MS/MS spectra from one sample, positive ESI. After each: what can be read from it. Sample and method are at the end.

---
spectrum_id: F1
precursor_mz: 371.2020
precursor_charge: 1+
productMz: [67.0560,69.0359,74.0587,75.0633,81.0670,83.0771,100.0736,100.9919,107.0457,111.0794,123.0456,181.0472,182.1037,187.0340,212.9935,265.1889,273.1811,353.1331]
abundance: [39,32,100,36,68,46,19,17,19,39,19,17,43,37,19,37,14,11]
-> Low-mass fragments fit 74.0587 C3H8NO+. RT 1.9 min.

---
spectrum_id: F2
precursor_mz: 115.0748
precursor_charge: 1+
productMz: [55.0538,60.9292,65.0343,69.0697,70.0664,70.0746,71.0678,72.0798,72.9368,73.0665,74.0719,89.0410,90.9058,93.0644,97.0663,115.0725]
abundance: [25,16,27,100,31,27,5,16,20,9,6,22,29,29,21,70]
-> Neutral losses: CH2O2 to 69.0697, C2H4O2 to 55.0538. Low-mass fragments fit 74.0719 C2H8N3+, 70.0664 C4H8N+, 69.0697 C5H9+, 55.0538 C4H7+. RT 1.9 min.

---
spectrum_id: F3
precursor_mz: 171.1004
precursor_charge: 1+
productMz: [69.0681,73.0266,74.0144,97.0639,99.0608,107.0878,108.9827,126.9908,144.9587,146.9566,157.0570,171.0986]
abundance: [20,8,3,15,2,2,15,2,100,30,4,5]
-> Low-mass fragments fit 73.0266 C3H5O2+, 69.0681 C5H9+. RT 1.9 min.

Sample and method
Organism or sample type: Antarctic bacteria
Acquired on: Agilent QTOF
Preparation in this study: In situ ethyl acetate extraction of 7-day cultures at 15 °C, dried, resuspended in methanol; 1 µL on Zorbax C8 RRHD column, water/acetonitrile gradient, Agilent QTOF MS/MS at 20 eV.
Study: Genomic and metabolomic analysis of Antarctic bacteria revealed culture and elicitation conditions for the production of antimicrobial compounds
Keywords: Metabolome, Antarctic, Bacteria
